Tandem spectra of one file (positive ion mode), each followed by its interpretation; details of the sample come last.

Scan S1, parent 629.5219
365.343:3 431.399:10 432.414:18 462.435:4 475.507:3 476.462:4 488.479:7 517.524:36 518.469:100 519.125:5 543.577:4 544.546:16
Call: Reads as inorganic or metal-containing ion. This scan alone may not settle the call. (p = 0.78). RT 36.6 min.

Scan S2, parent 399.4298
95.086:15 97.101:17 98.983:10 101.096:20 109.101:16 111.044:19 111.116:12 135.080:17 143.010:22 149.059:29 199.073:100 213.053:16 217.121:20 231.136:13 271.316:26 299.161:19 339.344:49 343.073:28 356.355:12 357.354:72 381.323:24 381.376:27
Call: Small ions: 111.116 C8H15+, 109.101 C8H13+, 97.101 C7H13+, 95.086 C7H11+. RT 36.9 min.

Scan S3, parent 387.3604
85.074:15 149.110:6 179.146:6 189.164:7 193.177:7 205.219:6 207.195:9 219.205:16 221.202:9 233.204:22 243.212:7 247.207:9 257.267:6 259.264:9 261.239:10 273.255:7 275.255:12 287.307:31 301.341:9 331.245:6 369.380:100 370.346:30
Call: The ion is C27H47O+. This scan alone may not settle the call. Some main peaks are unassigned, so the spectrum may be mixed. RT 36.9 min.

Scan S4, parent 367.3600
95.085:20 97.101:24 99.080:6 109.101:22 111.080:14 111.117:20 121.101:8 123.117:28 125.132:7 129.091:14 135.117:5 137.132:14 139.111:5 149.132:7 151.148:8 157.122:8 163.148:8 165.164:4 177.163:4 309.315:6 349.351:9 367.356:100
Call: Losses from the precursor: H2O to 349.351. Small ions: 165.164 C12H21+, 163.148 C12H19+, 151.148 C11H19+, 149.132 C11H17+, 137.132 C10H17+, 135.117 C10H15+, 125.132 C9H17+, 123.117 C9H15+, 121.101 C9H13+, 111.117 C8H15+, 109.101 C8H13+, 97.101 C7H13+, 95.085 C7H11+. RT 36.5 min.

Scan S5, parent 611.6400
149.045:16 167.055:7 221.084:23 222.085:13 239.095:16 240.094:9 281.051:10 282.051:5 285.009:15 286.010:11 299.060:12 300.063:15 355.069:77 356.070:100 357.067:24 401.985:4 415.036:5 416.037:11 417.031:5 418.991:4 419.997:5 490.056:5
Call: Reads as siloxane background ion. (p = 0.95). RT 36.8 min.

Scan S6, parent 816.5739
133.086:7 184.073:100[C5H15NO4P+] 185.077:3 227.200:13[C14H27O2+] 255.231:15[C16H31O2+] 283.263:11[C18H35O2+] 344.258:5[C22H34NO2+] 633.511:3
Call: A weak lead: PS 38:2, C44H82NO10P, [M+H]+. (p = 0.65). RT 36.6 min.

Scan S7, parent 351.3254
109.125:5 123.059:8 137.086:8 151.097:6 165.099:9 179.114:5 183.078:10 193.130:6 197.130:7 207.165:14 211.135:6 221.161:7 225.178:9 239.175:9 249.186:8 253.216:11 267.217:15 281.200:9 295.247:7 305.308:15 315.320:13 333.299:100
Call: The ion is C23H43O2+. This scan alone may not settle the call. Some main peaks are unassigned, so the spectrum may be mixed. RT 36.5 min.

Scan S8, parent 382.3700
95.086:4[C7H11+] 97.101:3 98.096:6[C6H12N+] 109.101:4 323.331:100[C22H43O+] 336.362:4 352.358:4 354.373:85[C23H48NO+] 364.358:8[C24H46NO+] 382.368:42[C24H48NO2+ precursor]
Call: Ion formula probably C24H48NO2+. This scan alone may not settle the call. (p = 0.56). RT 36.3 min.

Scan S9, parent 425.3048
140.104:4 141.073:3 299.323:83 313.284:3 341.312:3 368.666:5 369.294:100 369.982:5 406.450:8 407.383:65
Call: The ion is C28H41O3+. This scan alone may not settle the call. Some main peaks are unassigned, so the spectrum may be mixed. RT 37.2 min.

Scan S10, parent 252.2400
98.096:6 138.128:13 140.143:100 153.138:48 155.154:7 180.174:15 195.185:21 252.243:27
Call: No annotation. RT 36.6 min.

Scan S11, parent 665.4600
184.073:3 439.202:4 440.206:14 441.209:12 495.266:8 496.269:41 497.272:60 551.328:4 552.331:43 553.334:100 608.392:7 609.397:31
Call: Ion formula probably C42H64O4P+. The selected precursor is its M+2 isotope peak. RT 36.5 min.

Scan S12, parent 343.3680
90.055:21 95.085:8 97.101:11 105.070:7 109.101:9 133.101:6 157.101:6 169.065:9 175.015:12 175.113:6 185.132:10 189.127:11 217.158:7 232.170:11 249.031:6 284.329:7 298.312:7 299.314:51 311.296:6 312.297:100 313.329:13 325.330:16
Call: Small ions: 133.101 C10H13+, 109.101 C8H13+, 105.070 C8H9+, 97.101 C7H13+, 95.085 C7H11+, 90.055 C3H8NO2+. RT 37.1 min.

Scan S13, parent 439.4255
100.076:2[C5H10NO+] 123.117:9[C9H15+] 138.128:10[C9H16N+] 140.107:1[C8H14NO+] 140.143:1[C9H18N+] 145.133:1 156.138:16[C9H18NO+] 211.112:1 267.174:1 284.295:16[C18H38NO+] 310.310:3[C20H40NO+] 327.078:11 339.373:2[C22H47N2+] 340.323:1 350.341:5[C23H44NO+] 383.140:10 406.404:7 439.426:100[C27H55N2O2+ precursor]
Call: Tentatively CCCCCCCCCCCCCCCCCC(=O)NC1CC(C)(C)N(O)C(C)(C)C1 or a related isomer (C27H54N2O2, [M+H]+). Class: Fatty Acyls. (p = 0.63). RT 36.8 min.
Possible structures for C27H54N2O2 [M+H]+ (probability): CCCCCCCCCCCCCCCCCC(=O)NC1CC(C)(C)N(O)C(C)(C)C1: 0.63; something else: 0.37

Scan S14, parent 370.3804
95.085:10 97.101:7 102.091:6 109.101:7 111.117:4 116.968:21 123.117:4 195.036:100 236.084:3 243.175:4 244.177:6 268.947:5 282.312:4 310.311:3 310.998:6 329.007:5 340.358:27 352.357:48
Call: Small ions: 109.101 C8H13+, 97.101 C7H13+, 95.085 C7H11+. RT 36.7 min.

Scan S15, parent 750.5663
164.007:9 184.073:100[C5H15NO4P+] 185.077:19 186.078:11 195.035:13 227.200:24[C14H27O2+] 255.231:12[C16H31O2+] 257.107:7 268.026:6 306.038:8 339.839:6 414.747:6 429.239:6 516.505:7 551.325:14 576.204:7 579.252:6 692.441:13
Call: A weak lead: PS O-34:0, C40H80NO9P, [M+H]+. (p = 0.51). RT 36.4 min.

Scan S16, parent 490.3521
95.085:15[C7H11+] 97.101:11[C7H13+] 101.914:10 109.101:37[C8H13+] 114.089:8 121.101:15[C9H13+] 123.117:28[C9H15+] 127.938:8 135.080:14[C9H11O+] 137.096:14[C9H13O+] 137.133:12[C10H17+] 139.111:11[C9H15O+] 140.143:14[C9H18N+] 149.060:18[C9H9O2+] 149.133:13[C11H17+] 177.128:9[C12H17O+] 377.862:9 378.298:100[C23H40NO3+] 384.945:9 472.409:12 472.459:20
Call: Ion formula probably C29H48NO5+. (p = 0.52). RT 36.2 min.

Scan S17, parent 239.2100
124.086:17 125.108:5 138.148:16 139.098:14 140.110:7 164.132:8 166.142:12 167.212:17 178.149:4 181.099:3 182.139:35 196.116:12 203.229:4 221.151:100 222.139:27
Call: The ion is C14H27N2O+. This scan alone may not settle the call. Some main peaks are unassigned, so the spectrum may be mixed. RT 36.1 min.

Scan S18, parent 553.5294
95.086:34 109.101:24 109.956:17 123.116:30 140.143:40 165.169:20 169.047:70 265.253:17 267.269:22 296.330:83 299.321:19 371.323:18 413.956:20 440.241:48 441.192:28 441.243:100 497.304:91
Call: Small ions: 140.143 C9H18N+, 123.116 C9H15+, 109.101 C8H13+, 95.086 C7H11+. RT 36.2 min.

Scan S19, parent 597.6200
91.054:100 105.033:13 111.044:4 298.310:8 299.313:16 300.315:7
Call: Formula candidates: C39H81O3+ (53% of fragment height). Small ions: 91.054 C7H7+. RT 36.7 min.

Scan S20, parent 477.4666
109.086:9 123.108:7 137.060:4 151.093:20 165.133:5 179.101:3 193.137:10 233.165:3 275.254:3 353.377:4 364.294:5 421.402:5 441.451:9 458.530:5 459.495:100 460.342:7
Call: Ion formula probably C32H61O2+. This scan alone may not settle the call. Some main peaks are unassigned, so the spectrum may be mixed. RT 36.1 min.

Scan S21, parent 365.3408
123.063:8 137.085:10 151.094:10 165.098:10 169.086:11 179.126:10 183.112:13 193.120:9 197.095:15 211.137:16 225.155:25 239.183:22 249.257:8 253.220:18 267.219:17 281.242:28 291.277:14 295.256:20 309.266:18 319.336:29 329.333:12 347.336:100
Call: Ion formula probably C24H45O2+. Some main peaks are unassigned, so the spectrum may be mixed. RT 37.1 min.

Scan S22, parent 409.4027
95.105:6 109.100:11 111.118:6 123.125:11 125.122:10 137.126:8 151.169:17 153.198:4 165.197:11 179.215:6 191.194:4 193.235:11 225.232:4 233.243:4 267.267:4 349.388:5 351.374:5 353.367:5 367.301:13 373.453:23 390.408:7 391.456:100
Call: The ion is C27H53O2+. This scan alone may not settle the call. Some main peaks are unassigned, so the spectrum may be mixed. RT 37.0 min.

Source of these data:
Sample origin: Homo sapiens
Acquired on: LTQ Orbitrap Velos
Study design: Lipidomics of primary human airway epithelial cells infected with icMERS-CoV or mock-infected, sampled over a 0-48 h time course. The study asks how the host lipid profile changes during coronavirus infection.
Sample: treatment: mock infection; material: primary human airway epithelial cells; method: lipidomics LC-MS/MS positive mode, HSS T3 column, LTQ Orbitrap Velos; time: 36 h
Title: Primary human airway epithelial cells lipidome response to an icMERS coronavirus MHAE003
